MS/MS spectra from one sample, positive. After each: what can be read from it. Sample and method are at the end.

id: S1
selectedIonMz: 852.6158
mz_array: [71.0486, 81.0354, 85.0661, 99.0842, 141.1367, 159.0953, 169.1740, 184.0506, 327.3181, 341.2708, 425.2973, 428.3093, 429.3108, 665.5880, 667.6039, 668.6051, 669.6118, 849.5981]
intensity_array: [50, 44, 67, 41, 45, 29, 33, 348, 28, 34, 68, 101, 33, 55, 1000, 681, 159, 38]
assignment: ["C4H7O+", null, null, null, null, null, null, null, null, null, null, null, null, "C45H77O3+ (loss of C3H10NO6P)", "C45H79O3+ (loss of C3H8NO6P)", null, null, null]
Call: Tentative composition C48H87NO9P+. It comes off at 8.1 min.

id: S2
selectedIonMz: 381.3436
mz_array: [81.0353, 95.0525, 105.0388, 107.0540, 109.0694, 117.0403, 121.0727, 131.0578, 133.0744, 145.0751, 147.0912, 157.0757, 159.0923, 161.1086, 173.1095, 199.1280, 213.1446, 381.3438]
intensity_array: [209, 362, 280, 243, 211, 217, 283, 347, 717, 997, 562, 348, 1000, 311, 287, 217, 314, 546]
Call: Low-mass fragments fit 157.0757 C10H9N2+. No confident formula. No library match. It comes off at 8.4 min.

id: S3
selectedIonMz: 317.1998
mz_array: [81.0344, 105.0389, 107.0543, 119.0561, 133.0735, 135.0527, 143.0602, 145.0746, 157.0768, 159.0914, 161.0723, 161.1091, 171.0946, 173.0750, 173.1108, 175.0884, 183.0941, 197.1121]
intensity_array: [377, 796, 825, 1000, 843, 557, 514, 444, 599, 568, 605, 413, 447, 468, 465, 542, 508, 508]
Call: Low-mass fragments fit 143.0602 C9H7N2+. No confident formula. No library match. It comes off at 8.4 min.

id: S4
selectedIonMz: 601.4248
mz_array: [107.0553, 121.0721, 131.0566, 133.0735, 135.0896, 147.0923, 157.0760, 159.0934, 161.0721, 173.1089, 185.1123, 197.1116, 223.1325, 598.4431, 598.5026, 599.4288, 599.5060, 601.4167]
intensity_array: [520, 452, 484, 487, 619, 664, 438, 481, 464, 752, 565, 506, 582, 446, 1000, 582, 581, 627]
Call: Low-mass fragments fit 157.0760 C10H9N2+. No confident formula. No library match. It comes off at 8.6 min.

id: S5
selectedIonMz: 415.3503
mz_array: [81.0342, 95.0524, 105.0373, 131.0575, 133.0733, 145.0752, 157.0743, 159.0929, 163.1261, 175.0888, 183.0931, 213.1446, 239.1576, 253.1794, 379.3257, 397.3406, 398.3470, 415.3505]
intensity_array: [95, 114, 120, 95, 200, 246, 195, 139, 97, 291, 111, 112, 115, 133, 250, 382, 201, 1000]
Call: No confident formula. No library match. It comes off at 8.7 min.

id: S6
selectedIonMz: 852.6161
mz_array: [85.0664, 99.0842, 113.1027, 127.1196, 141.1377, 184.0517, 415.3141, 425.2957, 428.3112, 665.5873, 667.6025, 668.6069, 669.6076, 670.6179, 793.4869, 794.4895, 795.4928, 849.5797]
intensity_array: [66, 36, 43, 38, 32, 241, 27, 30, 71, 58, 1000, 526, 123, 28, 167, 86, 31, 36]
assignment: [null, null, null, null, null, null, null, null, null, "C45H77O3+ (loss of C3H10NO6P)", "C45H79O3+ (loss of C3H8NO6P)", null, null, null, null, null, null, null]
Call: Tentative composition C48H87NO9P+. It comes off at 8.7 min.

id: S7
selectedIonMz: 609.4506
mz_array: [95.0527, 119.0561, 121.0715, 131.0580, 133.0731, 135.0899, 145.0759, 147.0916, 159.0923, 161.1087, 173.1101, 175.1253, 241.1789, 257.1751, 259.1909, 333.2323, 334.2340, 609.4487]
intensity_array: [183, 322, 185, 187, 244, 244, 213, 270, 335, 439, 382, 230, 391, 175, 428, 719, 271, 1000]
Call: Low-mass fragments fit 145.0759 C9H9N2+. No confident formula. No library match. It comes off at 8.7 min.

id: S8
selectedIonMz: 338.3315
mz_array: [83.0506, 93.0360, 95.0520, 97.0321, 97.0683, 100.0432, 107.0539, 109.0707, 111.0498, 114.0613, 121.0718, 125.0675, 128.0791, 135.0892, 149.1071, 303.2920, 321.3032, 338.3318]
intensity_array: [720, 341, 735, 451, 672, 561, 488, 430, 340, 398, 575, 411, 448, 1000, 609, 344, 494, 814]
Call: Neutral losses: NH3 to 321.3032. No confident formula. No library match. It comes off at 8.7 min.

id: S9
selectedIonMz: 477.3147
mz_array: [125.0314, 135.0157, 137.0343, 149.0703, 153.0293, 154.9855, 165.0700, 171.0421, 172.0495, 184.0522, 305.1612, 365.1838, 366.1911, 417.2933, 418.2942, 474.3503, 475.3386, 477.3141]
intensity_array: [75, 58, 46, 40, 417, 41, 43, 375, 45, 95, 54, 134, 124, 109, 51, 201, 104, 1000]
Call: Neutral losses: C2H4O2 to 417.2933. Low-mass fragments fit 153.0293 C6H5N2O3+, 137.0343 C6H5N2O2+. No confident formula. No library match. It comes off at 8.7 min.

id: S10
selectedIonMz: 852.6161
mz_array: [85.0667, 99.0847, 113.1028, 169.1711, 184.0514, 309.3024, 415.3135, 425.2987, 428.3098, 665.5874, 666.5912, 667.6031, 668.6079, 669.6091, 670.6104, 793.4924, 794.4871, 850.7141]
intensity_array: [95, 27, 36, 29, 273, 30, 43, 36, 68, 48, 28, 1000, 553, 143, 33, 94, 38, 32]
assignment: [null, null, null, null, null, null, null, null, null, "C45H77O3+ (loss of C3H10NO6P)", null, "C45H79O3+ (loss of C3H8NO6P)", null, null, null, null, null, null]
Call: Tentative composition C48H87NO9P+. It comes off at 8.7 min.

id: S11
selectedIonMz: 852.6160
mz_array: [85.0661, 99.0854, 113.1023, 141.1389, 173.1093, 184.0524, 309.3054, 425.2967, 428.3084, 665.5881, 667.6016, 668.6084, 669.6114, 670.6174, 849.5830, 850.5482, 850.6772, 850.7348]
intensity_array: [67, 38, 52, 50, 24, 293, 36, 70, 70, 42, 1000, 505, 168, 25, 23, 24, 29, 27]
assignment: [null, null, null, null, null, null, null, null, null, "C45H77O3+ (loss of C3H10NO6P)", "C45H79O3+ (loss of C3H8NO6P)", "C41H83NO3P+ (loss of C7H4O6)", null, null, null, null, null, null]
Call: Tentative composition C48H87NO9P+. It comes off at 8.8 min.

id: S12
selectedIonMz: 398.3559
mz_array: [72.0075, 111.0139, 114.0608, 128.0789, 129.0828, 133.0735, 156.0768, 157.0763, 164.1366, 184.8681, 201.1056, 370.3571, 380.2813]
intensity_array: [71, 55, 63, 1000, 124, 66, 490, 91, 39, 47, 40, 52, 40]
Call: Low-mass fragments fit 157.0763 C10H9N2+, 156.0768 C6H10N3O2+. No confident formula. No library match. It comes off at 8.8 min.

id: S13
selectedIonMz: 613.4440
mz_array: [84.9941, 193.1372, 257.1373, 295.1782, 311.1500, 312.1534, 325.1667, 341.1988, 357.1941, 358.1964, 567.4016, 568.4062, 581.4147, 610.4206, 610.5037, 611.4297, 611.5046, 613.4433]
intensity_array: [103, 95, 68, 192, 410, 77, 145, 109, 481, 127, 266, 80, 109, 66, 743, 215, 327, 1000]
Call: Neutral losses: C2H6O to 567.4016. No confident formula. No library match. It comes off at 8.8 min.

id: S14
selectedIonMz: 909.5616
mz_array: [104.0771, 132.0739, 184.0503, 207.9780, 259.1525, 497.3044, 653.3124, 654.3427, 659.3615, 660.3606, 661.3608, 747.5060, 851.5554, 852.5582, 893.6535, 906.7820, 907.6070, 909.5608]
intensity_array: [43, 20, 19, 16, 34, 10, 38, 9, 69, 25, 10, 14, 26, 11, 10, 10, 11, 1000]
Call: Neutral losses: C6H10O5 to 747.5060. No confident formula. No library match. It comes off at 8.9 min.

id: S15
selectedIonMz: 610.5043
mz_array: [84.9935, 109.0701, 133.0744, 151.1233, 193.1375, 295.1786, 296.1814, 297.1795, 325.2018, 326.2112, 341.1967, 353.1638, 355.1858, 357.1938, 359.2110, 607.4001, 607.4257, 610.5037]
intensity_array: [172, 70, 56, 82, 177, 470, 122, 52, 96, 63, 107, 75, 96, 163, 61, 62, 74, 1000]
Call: Low-mass fragments fit 151.1233 C9H15N2+. No confident formula. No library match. It comes off at 8.9 min.

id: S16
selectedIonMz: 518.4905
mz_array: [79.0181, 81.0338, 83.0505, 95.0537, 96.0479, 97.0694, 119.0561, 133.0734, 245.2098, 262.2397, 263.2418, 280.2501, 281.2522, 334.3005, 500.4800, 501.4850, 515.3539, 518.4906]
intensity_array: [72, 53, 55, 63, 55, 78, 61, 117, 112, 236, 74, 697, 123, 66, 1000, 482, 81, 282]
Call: Neutral losses: H2O to 500.4800. Low-mass fragments fit 81.0338 C5H5O+, 79.0181 C5H3O+. No confident formula. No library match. It comes off at 9.1 min.

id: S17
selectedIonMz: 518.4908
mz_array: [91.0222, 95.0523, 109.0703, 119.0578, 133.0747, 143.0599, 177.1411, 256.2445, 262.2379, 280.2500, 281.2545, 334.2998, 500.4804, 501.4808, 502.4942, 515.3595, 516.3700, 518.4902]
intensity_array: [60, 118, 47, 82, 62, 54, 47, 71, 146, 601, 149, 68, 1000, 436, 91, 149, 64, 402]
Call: Neutral losses: H2O to 500.4804. Low-mass fragments fit 143.0599 C9H7N2+. No confident formula. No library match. It comes off at 9.1 min.

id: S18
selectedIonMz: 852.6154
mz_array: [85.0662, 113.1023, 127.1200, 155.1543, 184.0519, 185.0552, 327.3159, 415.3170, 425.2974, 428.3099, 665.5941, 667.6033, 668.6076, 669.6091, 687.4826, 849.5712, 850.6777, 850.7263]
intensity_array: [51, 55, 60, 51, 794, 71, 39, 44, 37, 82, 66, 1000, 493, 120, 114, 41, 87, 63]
assignment: [null, null, null, null, null, null, null, null, null, null, null, "C45H79O3+ (loss of C3H8NO6P)", null, null, null, null, null, null]
Call: Tentative composition C48H87NO9P+. It comes off at 9.3 min.

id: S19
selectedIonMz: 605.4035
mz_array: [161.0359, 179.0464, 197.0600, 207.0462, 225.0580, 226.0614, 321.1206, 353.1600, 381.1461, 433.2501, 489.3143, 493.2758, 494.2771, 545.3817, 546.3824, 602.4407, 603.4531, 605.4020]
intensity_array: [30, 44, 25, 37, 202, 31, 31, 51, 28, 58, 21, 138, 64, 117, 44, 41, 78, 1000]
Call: Neutral losses: C2H4O2 to 545.3817. No confident formula. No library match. It comes off at 9.3 min.

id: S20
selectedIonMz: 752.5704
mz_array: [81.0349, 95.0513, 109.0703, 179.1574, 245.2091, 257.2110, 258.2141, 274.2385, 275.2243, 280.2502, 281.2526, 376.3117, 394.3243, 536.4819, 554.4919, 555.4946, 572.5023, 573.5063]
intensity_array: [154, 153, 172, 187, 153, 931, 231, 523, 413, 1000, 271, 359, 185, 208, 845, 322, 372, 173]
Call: No confident formula. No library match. It comes off at 9.3 min.

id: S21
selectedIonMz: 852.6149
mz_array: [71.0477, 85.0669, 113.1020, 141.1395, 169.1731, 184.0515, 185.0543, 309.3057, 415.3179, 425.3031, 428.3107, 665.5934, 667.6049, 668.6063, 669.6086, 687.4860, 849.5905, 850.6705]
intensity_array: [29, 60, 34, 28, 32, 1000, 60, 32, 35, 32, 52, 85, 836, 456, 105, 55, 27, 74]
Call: Tentative composition C48H87NO9P+. It comes off at 9.4 min.

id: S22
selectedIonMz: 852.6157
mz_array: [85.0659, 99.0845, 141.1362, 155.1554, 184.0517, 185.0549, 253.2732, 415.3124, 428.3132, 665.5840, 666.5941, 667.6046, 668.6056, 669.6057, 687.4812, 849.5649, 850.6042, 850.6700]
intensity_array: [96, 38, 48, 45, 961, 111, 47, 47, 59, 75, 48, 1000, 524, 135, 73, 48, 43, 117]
assignment: [null, null, null, null, null, null, null, null, "C20H47NO6P+", "C38H82O6P+ (loss of C10H5NO3)", "C41H81NO3P+ (loss of C7H6O6)", null, null, "C44H79NO3+•", null, null, null, null]
Call: Tentative composition C48H87NO9P+. It comes off at 9.4 min.

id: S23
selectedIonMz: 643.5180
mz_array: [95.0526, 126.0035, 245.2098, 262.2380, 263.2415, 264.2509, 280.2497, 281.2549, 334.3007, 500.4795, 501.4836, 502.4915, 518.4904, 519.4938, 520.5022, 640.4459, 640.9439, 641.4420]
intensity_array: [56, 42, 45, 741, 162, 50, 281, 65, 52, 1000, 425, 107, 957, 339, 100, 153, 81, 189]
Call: Tentative composition C36H72N2O5P+. This ion alone may not settle the call. It comes off at 9.4 min.

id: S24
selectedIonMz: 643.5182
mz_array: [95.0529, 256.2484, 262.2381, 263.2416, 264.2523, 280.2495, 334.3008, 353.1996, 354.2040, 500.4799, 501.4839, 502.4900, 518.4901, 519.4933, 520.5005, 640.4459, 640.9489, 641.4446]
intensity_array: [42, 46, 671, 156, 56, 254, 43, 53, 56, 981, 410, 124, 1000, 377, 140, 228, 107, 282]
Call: Tentative composition C36H72N2O5P+. This ion alone may not settle the call. It comes off at 9.5 min.

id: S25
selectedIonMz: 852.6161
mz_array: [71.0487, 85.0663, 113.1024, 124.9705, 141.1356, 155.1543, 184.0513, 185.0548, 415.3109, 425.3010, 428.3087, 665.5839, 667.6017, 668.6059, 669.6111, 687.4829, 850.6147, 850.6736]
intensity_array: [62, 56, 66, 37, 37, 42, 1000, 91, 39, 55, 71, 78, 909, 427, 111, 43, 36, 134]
assignment: ["C4H7O+", null, null, null, null, null, null, null, null, null, null, "C38H82O6P+ (loss of C10H5NO3)", "C45H79O3+ (loss of C3H8NO6P)", null, null, null, null, null]
Call: Tentative composition C48H87NO9P+. It comes off at 9.5 min.

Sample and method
Organism or sample type: Lobophytum sp.
Instrument: maXis
Material: soft coral extract
Data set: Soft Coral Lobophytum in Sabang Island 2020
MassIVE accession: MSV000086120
